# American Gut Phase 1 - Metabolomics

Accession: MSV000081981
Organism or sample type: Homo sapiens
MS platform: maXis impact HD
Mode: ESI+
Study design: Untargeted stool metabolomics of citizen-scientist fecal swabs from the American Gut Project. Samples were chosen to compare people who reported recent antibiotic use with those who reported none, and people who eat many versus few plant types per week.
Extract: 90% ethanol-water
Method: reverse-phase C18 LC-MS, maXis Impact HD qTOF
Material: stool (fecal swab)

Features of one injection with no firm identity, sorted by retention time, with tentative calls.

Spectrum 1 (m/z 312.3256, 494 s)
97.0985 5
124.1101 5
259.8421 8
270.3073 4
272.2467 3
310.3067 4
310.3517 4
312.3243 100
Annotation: Best ion formula, uncertain: C20H42NO+. This scan alone may not settle the call.

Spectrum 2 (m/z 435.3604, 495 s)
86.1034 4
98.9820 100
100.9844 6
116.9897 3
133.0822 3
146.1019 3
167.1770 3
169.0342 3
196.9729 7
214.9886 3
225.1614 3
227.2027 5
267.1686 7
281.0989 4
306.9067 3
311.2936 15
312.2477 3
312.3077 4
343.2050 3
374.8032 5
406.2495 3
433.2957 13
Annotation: Ion formula C24H52O4P+; adduct and structure open. This scan alone may not settle the call. Much of the strong signal is not assigned to this ion.

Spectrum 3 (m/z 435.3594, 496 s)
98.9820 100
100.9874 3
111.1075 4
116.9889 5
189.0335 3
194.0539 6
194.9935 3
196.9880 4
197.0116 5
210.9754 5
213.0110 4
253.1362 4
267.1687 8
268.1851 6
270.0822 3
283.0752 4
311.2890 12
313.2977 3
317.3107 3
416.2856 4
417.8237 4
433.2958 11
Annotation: Ion formula C24H52O4P+; adduct and structure open. This scan alone may not settle the call. Much of the strong signal is not assigned to this ion.

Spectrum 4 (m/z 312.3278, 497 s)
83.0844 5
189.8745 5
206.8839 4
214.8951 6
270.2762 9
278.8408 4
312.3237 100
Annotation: Best ion formula, uncertain: C20H42NO+. This scan alone may not settle the call.

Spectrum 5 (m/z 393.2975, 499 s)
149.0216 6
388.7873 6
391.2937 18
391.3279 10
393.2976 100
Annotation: Ion formula C22H42NaO4+; adduct and structure open. This ion alone may not settle the call.

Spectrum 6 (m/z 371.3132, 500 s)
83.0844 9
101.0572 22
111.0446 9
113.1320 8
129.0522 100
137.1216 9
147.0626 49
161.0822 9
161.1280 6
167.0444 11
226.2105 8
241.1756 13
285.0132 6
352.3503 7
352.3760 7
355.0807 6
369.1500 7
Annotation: Ion formula C22H43O4+; adduct and structure open. This scan alone may not settle the call. Much of the strong signal is not assigned to this ion.

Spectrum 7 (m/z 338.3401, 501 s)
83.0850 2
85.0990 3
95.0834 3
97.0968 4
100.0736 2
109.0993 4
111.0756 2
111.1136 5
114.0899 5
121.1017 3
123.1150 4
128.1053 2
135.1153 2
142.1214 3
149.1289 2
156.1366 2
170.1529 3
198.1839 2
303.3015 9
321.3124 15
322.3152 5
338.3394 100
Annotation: Ion formula C22H44NO+; adduct and structure open. This scan alone may not settle the call.

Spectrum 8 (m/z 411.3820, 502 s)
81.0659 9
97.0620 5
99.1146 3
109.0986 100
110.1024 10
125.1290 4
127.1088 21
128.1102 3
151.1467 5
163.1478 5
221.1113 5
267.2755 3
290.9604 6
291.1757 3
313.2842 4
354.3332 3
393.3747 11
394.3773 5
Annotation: Ion formula C26H51O3+; adduct and structure open. This scan alone may not settle the call. Much of the strong signal is not assigned to this ion.
